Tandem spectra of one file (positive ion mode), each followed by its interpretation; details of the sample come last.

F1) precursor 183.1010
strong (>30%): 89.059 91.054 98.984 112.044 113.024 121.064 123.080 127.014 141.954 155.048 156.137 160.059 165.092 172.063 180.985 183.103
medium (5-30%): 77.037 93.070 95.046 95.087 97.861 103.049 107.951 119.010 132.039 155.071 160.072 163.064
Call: Precursor loses H2O to 165.092, C2H4O2 to 123.080. Low-mass fragments fit 165.092 C10H13O2+, 113.024 C5H5O3+, 93.070 C7H9+, 91.054 C7H7+, 89.059 C4H9O2+. Retention time: 3.3 min.

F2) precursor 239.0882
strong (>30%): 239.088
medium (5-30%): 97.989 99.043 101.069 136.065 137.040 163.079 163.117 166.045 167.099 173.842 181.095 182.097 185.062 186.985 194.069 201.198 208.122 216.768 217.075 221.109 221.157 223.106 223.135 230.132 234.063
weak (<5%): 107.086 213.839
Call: The ion is C10H16NaO5+. This ion alone may not settle the call. Retention time: 3.3 min.

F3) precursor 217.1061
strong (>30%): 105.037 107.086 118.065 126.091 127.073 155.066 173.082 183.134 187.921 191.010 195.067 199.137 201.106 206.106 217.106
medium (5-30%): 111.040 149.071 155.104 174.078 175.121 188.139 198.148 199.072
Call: Best ion formula, uncertain: C9H14N4NaO+. A better scan would help confirm this. Retention time: 3.3 min.

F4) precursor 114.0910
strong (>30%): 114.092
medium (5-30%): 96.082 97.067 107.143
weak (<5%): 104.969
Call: The ion is C6H12NO+. A better scan would help confirm this. Retention time: 3.4 min.

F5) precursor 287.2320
strong (>30%): 184.168 [C11H22NO+]
medium (5-30%): 102.111 139.054 145.990 149.124 184.204 185.170 185.200 [C11H25N2+] 197.016 287.235 [C15H31N2O3+ (precursor)]
weak (<5%): 85.029 [C4H5O2+] 105.032 [C7H5O+] 127.120 157.146 165.068 183.099 183.150 185.222 207.054 215.164 [C12H23O3+ (C3H8N2 lost)] 230.021 231.141 238.117 251.131 260.125 263.134 264.077 285.099
Call: Best ion formula, uncertain: C15H31N2O3+. Estimated probability 0.56. Retention time: 3.4 min.

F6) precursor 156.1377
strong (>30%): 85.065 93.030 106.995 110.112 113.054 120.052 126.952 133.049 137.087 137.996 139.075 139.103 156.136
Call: Best ion formula, uncertain: C9H18NO+. A better scan would help confirm this. Much of the strong signal is not assigned to this ion. Retention time: 3.4 min.

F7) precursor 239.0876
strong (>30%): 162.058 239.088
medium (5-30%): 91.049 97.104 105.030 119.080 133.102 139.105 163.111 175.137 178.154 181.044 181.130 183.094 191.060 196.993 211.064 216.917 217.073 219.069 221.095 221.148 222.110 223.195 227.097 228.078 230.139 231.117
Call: Best ion formula, uncertain: C10H16NaO5+. This ion alone may not settle the call. Much of the strong signal is not assigned to this ion. Retention time: 3.4 min.

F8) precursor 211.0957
strong (>30%): 105.035 149.060 [C9H9O2+ (C2H6O2 lost)]
medium (5-30%): 150.065
weak (<5%): 81.993 89.055 99.051 105.073 106.036 120.885 123.045 144.001 144.099 147.075 147.193 148.920 151.024 156.135 158.054 163.013 170.080 175.034 181.151 187.001 187.118 191.070 196.090 201.102 207.128
Call: Likely formula C11H14O4 ([M+H]+, ion C11H15O4+). A better scan would help confirm this. Estimated probability 0.80. Retention time: 3.4 min.
Possible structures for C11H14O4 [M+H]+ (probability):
  31% 2-(2-Hydroxyethoxy)ethyl benzoate, O=C(OCCOCCO)c1ccccc1
  69% something else

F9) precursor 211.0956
strong (>30%): 105.033 [C7H5O+] 149.059 [C9H9O2+ (C2H6O2 lost)]
medium (5-30%): 150.061
weak (<5%): 79.050 95.079 106.038 111.839 112.069 136.046 143.991 146.088 151.063 163.033 168.072 175.097 193.161 211.095 [C11H15O4+ (precursor)]
Call: Likely formula C11H14O4 ([M+H]+, ion C11H15O4+). A better scan would help confirm this. Estimated probability 0.78. Retention time: 3.4 min.
Possible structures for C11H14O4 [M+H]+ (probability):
  36% 2-(2-Hydroxyethoxy)ethyl benzoate, O=C(OCCOCCO)c1ccccc1
  64% something else

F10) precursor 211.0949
strong (>30%): 149.058 [C9H9O2+ (C2H6O2 lost)]
medium (5-30%): 105.033 [C7H5O+] 105.065 106.076 107.044 148.920 150.066 151.070 166.098 175.076 [C11H11O2+ (2 H2O lost)] 185.094 195.131 197.040 209.089
weak (<5%): 95.085 106.037 120.843 125.133 127.111 [C8H15O+ (C3O3 lost)] 129.052 135.081 [C9H11O+ (C2H4O3 lost)] 147.116 148.828 148.978 157.093 184.133 195.036 201.091
Call: Best ion formula, uncertain: C11H15O4+. Estimated probability 0.58. Retention time: 3.4 min.
Possible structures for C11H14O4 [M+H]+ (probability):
  20% 2-(2-Hydroxyethoxy)ethyl benzoate, O=C(OCCOCCO)c1ccccc1
  80% something else

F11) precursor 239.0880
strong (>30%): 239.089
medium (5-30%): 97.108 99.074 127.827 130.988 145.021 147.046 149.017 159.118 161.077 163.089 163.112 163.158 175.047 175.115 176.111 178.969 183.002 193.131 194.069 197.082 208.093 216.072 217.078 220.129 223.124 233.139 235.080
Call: Best ion formula, uncertain: C10H16NaO5+. This ion alone may not settle the call. Much of the strong signal is not assigned to this ion. Retention time: 3.5 min.

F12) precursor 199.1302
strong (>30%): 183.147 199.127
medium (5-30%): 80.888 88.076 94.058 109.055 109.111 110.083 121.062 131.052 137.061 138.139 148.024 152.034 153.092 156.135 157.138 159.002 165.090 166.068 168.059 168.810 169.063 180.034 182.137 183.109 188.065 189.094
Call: Not annotated. Retention time: 3.5 min.

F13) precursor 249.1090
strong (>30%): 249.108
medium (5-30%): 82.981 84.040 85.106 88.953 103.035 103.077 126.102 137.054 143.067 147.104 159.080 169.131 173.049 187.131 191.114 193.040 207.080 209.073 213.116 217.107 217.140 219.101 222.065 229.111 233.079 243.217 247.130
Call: Best ion formula, uncertain: C12H18NaO4+. This ion alone may not settle the call. Retention time: 3.5 min.

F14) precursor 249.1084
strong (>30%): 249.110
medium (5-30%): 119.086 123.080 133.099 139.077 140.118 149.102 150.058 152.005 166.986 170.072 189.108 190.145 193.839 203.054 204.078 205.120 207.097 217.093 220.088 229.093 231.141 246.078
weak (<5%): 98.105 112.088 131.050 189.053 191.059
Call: Best ion formula, uncertain: C12H18NaO4+. This ion alone may not settle the call. Retention time: 3.5 min.

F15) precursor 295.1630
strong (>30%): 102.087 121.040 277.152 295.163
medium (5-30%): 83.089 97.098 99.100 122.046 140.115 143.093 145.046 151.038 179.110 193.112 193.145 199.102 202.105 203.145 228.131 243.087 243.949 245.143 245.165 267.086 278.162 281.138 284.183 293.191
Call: Best ion formula, uncertain: C15H23N2O4+. A better scan would help confirm this. Retention time: 3.5 min.

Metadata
Organism or sample type: Homo sapiens
Mass spectrometer: maXis
Clinical group: healthy
Extract: ethanol-water (1:1)
Method: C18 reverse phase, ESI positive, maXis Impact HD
Material: skin swab, index finger
Dataset: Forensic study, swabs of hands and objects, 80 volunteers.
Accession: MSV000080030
